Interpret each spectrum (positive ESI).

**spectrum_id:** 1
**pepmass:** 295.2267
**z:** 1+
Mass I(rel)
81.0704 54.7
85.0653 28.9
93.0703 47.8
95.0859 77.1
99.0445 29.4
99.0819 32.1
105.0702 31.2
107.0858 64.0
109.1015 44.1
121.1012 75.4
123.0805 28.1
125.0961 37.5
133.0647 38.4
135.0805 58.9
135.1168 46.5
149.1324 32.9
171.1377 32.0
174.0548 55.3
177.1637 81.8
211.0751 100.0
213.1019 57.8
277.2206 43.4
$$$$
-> Ion C18H31O3+, likely [M+H]+ of C18H30O3; structure open. It comes off at 261 s.
Assigned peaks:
- 177.1637 = C13H21+
- 171.1377 = C10H19O2+
- 149.1324 = C11H17+
- 135.1168 = C10H15+
- 135.0805 = C9H11O+
- 133.0647 = C9H9O+
- 125.0961 = C8H13O+
- 123.0805 = C8H11O+
- 109.1015 = C8H13+
- 107.0858 = C8H11+
- 105.0702 = C8H9+
- 99.0445 = C5H7O2+
- 95.0859 = C7H11+
- 93.0703 = C7H9+
- 85.0653 = C5H9O+
- 81.0704 = C6H9+

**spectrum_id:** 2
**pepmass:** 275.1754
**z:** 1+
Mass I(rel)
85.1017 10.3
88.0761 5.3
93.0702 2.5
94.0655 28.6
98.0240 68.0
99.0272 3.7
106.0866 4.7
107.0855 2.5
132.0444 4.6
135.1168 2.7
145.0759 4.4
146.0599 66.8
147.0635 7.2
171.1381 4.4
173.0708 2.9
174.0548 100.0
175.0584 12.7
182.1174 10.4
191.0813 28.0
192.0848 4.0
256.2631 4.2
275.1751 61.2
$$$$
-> Ion C16H23N2O2+, likely [M+H]+ of C16H22N2O2; structure open. It comes off at 261 s.
Assigned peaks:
- 275.1751 = precursor
- 191.0813 = C10H11N2O2+ loss of C6H12
- 182.1174 = C10H16NO2+ loss of C6H7N
- 174.0548 = C10H8NO2+
- 171.1381 = C10H19O2+
- 146.0599 = C9H8NO+
- 145.0759 = C9H9N2+
- 132.0444 = C8H6NO+
- 106.0866 = C4H12NO2+
- 98.0240 = C4H4NO2+
- 94.0655 = C6H8N+
- 88.0761 = C4H10NO+
- 85.1017 = C6H13+

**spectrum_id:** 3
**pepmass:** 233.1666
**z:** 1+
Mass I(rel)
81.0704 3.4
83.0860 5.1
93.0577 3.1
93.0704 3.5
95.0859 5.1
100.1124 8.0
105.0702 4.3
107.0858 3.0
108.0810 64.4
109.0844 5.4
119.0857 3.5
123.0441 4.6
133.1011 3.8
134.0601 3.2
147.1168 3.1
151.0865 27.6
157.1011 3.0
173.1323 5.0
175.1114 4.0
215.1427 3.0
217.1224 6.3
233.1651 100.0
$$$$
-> Ion C14H21N2O+, likely [M+H]+ of C14H20N2O; structure open. It comes off at 261 s.
Assigned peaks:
- 233.1651 = precursor
- 175.1114 = C12H15O+ loss of C2H6N2
- 173.1323 = C13H17+ loss of CH4N2O
- 157.1011 = C12H13+ loss of C2H8N2O
- 151.0865 = C8H11N2O+ loss of C6H10
- 147.1168 = C11H15+ loss of C3H6N2O
- 134.0601 = C8H8NO+ loss of C6H13N
- 133.1011 = C10H13+
- 119.0857 = C9H11+
- 108.0810 = C7H10N+
- 107.0858 = C8H11+
- 105.0702 = C8H9+
- 100.1124 = C6H14N+
- 95.0859 = C7H11+
- 93.0704 = C7H9+
- 83.0860 = C6H11+
- 81.0704 = C6H9+

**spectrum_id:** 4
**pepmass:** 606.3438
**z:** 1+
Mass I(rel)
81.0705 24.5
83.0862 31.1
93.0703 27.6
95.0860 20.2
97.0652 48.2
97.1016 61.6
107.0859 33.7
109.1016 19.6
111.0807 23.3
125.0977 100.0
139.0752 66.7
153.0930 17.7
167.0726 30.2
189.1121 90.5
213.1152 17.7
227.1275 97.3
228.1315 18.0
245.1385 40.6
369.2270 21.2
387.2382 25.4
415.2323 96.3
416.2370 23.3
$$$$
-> Fragments with one fitting formula: 111.0807 C7H11O+, 109.1016 C8H13+, 107.0859 C8H11+, 97.1016 C7H13+, 97.0652 C6H9O+, 95.0860 C7H11+, 93.0703 C7H9+, 83.0862 C6H11+, 81.0705 C6H9+. It comes off at 262 s.

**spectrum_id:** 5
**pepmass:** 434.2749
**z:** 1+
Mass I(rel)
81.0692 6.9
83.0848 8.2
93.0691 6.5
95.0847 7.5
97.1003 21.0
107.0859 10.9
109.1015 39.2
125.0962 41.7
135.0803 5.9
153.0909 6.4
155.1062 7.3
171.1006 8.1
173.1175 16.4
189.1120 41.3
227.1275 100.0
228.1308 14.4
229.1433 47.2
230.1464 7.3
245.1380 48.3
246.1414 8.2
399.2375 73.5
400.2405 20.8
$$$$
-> Ion C21H40NO8+, likely [M+NH4]+ of C21H36O8; structure open. It comes off at 263 s.
Assigned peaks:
- 399.2375 = C21H35O7+ loss of H2O + NH3
- 245.1380 = C12H21O5+
- 229.1433 = C12H21O4+
- 227.1275 = C12H19O4+
- 189.1120 = C9H17O4+
- 173.1175 = C9H17O3+
- 155.1062 = C9H15O2+
- 153.0909 = C9H13O2+
- 135.0803 = C9H11O+
- 125.0962 = C8H13O+
- 109.1015 = C8H13+
- 107.0859 = C8H11+
- 97.1003 = C7H13+
- 95.0847 = C7H11+
- 93.0691 = C7H9+
- 83.0848 = C6H11+
- 81.0692 = C6H9+

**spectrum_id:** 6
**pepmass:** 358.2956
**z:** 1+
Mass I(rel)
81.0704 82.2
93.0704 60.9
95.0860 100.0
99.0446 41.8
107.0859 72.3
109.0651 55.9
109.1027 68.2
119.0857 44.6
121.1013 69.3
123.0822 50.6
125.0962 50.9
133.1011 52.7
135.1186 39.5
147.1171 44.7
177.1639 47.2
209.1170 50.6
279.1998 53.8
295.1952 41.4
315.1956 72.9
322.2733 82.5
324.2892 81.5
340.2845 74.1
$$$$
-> The ion is C20H40NO4+. It comes off at 263 s.

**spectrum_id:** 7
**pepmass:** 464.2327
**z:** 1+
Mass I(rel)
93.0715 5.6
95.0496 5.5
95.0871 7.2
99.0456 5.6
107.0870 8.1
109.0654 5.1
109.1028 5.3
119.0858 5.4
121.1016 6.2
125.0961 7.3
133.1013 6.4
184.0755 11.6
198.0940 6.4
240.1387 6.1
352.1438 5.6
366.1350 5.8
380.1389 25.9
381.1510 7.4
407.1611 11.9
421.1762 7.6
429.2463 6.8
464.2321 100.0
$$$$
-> Fragments with one fitting formula: 133.1013 C10H13+, 125.0961 C8H13O+, 119.0858 C9H11+, 109.0654 C7H9O+, 95.0496 C6H7O+. It comes off at 263 s.

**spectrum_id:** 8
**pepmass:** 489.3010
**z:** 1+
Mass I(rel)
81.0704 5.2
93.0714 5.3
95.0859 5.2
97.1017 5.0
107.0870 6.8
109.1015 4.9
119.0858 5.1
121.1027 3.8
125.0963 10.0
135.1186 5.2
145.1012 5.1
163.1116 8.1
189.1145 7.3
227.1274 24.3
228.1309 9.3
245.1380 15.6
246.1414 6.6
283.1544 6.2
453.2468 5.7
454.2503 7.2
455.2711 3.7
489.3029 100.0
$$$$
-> Fragments with one fitting formula: 163.1116 C11H15O+, 145.1012 C11H13+, 125.0963 C8H13O+, 119.0858 C9H11+, 109.1015 C8H13+, 97.1017 C7H13+, 95.0859 C7H11+, 81.0704 C6H9+. It comes off at 263 s.

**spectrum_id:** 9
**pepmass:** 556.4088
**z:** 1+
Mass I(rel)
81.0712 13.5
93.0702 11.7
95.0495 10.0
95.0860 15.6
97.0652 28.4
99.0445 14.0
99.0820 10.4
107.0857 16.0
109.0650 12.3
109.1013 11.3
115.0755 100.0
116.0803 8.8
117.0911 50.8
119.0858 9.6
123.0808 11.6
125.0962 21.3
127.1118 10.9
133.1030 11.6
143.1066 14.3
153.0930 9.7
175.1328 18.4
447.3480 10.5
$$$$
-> Fragments with one fitting formula: 143.1066 C8H15O2+, 127.1118 C8H15O+, 125.0962 C8H13O+, 123.0808 C8H11O+, 119.0858 C9H11+, 117.0911 C6H13O2+, 115.0755 C6H11O2+, 109.1013 C8H13+, 109.0650 C7H9O+, 107.0857 C8H11+, 99.0445 C5H7O2+, 97.0652 C6H9O+, 95.0860 C7H11+, 95.0495 C6H7O+, 93.0702 C7H9+. It comes off at 264 s.

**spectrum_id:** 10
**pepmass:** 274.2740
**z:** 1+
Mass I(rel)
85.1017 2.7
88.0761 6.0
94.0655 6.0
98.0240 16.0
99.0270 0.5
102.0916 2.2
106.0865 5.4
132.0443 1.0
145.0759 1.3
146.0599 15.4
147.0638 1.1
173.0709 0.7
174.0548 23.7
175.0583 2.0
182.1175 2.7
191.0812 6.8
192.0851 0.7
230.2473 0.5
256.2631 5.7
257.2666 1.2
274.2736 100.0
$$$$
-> The ion is C16H36NO2+. It comes off at 264 s.

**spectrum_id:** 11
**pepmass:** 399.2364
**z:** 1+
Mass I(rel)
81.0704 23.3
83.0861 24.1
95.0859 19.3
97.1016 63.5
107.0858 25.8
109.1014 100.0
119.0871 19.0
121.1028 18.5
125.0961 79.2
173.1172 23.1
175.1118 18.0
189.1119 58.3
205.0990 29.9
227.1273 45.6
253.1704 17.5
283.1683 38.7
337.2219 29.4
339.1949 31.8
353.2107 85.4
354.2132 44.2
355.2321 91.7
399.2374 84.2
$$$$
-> Ion formula probably C21H35O7+. A better scan would help confirm this. It comes off at 264 s.
Assigned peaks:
- 399.2374 = precursor
- 283.1683 = C19H23O2+
- 227.1273 = C12H19O4+
- 189.1119 = C9H17O4+
- 175.1118 = C12H15O+
- 173.1172 = C9H17O3+
- 125.0961 = C8H13O+
- 109.1014 = C8H13+
- 107.0858 = C8H11+
- 97.1016 = C7H13+
- 95.0859 = C7H11+
- 83.0861 = C6H11+
- 81.0704 = C6H9+

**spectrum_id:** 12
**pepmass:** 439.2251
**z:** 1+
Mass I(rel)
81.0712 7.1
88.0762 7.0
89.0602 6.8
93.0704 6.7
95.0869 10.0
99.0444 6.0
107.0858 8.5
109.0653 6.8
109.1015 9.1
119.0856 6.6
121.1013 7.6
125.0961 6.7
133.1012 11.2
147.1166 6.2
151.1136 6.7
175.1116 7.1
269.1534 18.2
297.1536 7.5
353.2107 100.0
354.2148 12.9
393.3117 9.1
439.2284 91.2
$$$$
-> Fragments with one fitting formula: 147.1166 C11H15+, 133.1012 C10H13+, 125.0961 C8H13O+, 119.0856 C9H11+, 109.1015 C8H13+, 109.0653 C7H9O+, 107.0858 C8H11+, 99.0444 C5H7O2+, 93.0704 C7H9+, 89.0602 C4H9O2+, 88.0762 C4H10NO+. Ranked ion formulas (unconfirmed): C22H35N2O5S+, score 0.34. It comes off at 264 s.

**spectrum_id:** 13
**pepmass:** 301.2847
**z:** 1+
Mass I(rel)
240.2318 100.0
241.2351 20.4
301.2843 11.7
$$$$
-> [M+H]+ of C17H36N2O2; probably lauramidopropyl dimethylamine oxide, CCCCCCCCCCCC(=O)NCCC[N+](C)(C)[O-] or a near isomer. It comes off at 264 s.
Chance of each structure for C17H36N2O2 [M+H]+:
- lauramidopropyl dimethylamine oxide, CCCCCCCCCCCC(=O)NCCC[N+](C)(C)[O-] (76%)
- something else (24%)
Assigned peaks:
- 301.2843 = precursor
- 240.2318 = C15H30NO+ loss of C2H7NO

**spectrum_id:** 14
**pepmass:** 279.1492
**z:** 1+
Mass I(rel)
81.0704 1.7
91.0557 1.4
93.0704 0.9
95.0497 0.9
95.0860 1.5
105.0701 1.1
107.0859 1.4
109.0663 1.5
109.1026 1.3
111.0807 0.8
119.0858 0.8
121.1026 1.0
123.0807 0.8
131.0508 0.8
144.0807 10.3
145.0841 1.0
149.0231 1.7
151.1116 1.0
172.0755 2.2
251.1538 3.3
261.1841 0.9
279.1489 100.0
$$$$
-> Ion formula probably C18H19N2O+. It comes off at 265 s.
Assigned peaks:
- 279.1489 = precursor
- 251.1538 = C17H19N2+ loss of CO
- 172.0755 = C11H10NO+
- 151.1116 = C10H15O+
- 144.0807 = C10H10N+
- 123.0807 = C8H11O+
- 119.0858 = C9H11+
- 111.0807 = C7H11O+
- 107.0859 = C8H11+
- 105.0701 = C8H9+
- 95.0860 = C7H11+
- 95.0497 = C6H7O+
- 93.0704 = C7H9+
- 81.0704 = C6H9+

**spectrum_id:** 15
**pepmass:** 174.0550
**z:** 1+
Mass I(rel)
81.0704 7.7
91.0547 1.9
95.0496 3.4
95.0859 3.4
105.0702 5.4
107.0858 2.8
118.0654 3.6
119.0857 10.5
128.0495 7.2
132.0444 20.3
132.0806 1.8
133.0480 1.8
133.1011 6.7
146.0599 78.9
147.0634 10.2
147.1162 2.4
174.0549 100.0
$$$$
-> Ion C10H8NO2+, likely [M+H]+ of C10H7NO2; structure open. It comes off at 265 s.
Chance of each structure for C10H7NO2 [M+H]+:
- N-Phenylmaleimide, O=C1C=CC(=O)N1c1ccccc1 (10%)
- something else (90%)
Assigned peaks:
- 174.0549 = precursor
- 146.0599 = C9H8NO+ loss of CO
- 132.0444 = C8H6NO+ loss of C2H2O
- 128.0495 = C9H6N+ loss of CH2O2
- 118.0654 = C8H8N+ loss of C2O2

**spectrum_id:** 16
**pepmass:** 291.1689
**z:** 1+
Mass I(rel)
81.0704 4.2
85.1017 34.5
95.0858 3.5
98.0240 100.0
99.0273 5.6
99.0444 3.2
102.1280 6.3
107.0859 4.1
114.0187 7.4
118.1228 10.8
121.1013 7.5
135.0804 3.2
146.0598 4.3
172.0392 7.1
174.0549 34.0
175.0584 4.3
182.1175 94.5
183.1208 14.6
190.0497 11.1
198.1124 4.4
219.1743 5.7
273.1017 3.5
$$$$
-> Fragments with one fitting formula: 118.1228 C6H16NO+, 114.0187 C4H4NO3+, 102.1280 C6H16N+, 98.0240 C4H4NO2+, 85.1017 C6H13+. Ranked ion formulas (unconfirmed): C16H23N2O3+, score 0.17. It comes off at 266 s.

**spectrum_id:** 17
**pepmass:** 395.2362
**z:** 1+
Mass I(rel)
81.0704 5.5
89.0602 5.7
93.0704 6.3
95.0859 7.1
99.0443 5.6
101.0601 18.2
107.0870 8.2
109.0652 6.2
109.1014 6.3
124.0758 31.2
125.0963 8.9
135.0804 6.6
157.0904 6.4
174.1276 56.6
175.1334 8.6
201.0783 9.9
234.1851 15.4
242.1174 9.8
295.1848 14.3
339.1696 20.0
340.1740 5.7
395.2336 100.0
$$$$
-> Fragments with one fitting formula: 174.1276 C12H16N+, 135.0804 C9H11O+, 125.0963 C8H13O+, 124.0758 C7H10NO+, 109.1014 C8H13+, 109.0652 C7H9O+, 101.0601 C5H9O2+, 99.0443 C5H7O2+, 95.0859 C7H11+, 93.0704 C7H9+, 89.0602 C4H9O2+, 81.0704 C6H9+. It comes off at 266 s.

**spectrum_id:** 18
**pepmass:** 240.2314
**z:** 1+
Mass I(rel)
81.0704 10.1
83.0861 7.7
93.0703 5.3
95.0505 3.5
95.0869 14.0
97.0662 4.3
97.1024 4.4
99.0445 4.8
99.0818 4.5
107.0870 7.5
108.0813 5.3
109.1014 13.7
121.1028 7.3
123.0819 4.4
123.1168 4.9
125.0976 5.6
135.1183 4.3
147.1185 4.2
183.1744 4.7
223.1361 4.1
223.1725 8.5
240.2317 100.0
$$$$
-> The ion is C15H30NO+. A better scan would help confirm this. It comes off at 267 s.

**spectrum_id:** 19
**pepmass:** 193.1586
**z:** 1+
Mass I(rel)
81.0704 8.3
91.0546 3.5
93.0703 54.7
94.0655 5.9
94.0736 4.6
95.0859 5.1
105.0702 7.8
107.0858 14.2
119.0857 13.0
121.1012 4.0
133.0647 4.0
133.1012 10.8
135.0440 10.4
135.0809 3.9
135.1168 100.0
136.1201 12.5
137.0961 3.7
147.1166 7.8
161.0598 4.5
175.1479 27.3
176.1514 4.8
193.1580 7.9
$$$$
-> Ion C13H21O+, likely [M+H]+ of C13H20O; structure open. It comes off at 267 s.
Chance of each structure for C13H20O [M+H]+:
- Ionone, CC(=O)C=CC1C(C)=CCCC1(C)C (10%)
- 1-(3-methyl-6-prop-1-en-2-ylcyclohex-2-en-1-yl)propan-2-one, C=C(C)C1CCC(C)=CC1CC(C)=O (5%)
- pseudoionone, CC(=O)C=CC=C(C)CCC=C(C)C (4%)
- something else (81%)
Assigned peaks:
- 193.1580 = precursor
- 175.1479 = C13H19+ loss of H2O
- 147.1166 = C11H15+ loss of C2H6O
- 135.1168 = C10H15+ loss of C3H6O
- 133.1012 = C10H13+ loss of C3H8O
- 119.0857 = C9H11+ loss of C4H10O
- 107.0858 = C8H11+ loss of C5H10O
- 105.0702 = C8H9+ loss of C5H12O
- 95.0859 = C7H11+ loss of C6H10O
- 93.0703 = C7H9+
- 81.0704 = C6H9+

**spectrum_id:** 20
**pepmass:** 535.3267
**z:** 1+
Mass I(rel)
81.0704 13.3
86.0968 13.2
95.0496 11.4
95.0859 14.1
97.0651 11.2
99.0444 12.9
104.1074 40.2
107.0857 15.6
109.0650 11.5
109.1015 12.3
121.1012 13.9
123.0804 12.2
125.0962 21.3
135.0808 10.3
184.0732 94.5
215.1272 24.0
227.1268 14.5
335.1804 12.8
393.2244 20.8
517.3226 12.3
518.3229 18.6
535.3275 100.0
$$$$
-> Fragments with one fitting formula: 135.0808 C9H11O+, 125.0962 C8H13O+, 123.0804 C8H11O+, 109.1015 C8H13+, 109.0650 C7H9O+, 107.0857 C8H11+, 104.1074 C5H14NO+, 99.0444 C5H7O2+, 97.0651 C6H9O+, 95.0859 C7H11+, 95.0496 C6H7O+, 86.0968 C5H12N+, 81.0704 C6H9+. It comes off at 268 s.

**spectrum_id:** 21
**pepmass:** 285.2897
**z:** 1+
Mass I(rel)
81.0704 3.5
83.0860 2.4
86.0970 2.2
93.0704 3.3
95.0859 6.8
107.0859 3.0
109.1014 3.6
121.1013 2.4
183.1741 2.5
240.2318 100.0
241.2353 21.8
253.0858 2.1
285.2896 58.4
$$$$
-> [M+H]+ of C17H36N2O; probably N-[3-(Dimethylamino)propyl]dodecanamide, CCCCCCCCCCCC(=O)NCCCN(C)C or a near isomer. It comes off at 268 s.
Chance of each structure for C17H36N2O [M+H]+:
- N-[3-(Dimethylamino)propyl]dodecanamide, CCCCCCCCCCCC(=O)NCCCN(C)C (87%)
- something else (13%)
Assigned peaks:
- 285.2896 = precursor
- 240.2318 = C15H30NO+ loss of C2H7N
- 95.0859 = C7H11+

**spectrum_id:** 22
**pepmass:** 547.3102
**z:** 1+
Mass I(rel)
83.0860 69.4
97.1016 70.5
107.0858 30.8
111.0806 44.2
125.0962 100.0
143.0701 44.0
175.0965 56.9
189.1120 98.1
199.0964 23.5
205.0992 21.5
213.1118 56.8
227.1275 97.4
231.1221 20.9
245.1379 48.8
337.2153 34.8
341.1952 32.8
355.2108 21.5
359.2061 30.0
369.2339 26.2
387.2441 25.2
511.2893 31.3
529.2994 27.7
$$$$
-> Ion formula probably C27H47O11+. It comes off at 269 s.
Assigned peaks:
- 529.2994 = C27H45O10+ loss of H2O
- 511.2893 = C27H43O9+ loss of 2 H2O
- 359.2061 = C18H31O7+
- 355.2108 = C19H31O6+
- 341.1952 = C18H29O6+
- 245.1379 = C12H21O5+
- 231.1221 = C11H19O5+
- 227.1275 = C12H19O4+
- 213.1118 = C11H17O4+
- 199.0964 = C10H15O4+
- 189.1120 = C9H17O4+
- 175.0965 = C8H15O4+
- 143.0701 = C7H11O3+
- 125.0962 = C8H13O+
- 111.0806 = C7H11O+
- 107.0858 = C8H11+
- 97.1016 = C7H13+
- 83.0860 = C6H11+

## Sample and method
Organism listed for the study: Bike
Instrument: Q Exactive
Study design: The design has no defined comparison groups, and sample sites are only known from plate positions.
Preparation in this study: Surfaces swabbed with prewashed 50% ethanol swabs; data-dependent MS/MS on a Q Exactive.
Sample metadata: material: swab of bike, helmet or lock surface; extract: 50% ethanol swab; setting: bike and helmet surfaces
Title: Wide MS Course Human Habitat Group 1
MassIVE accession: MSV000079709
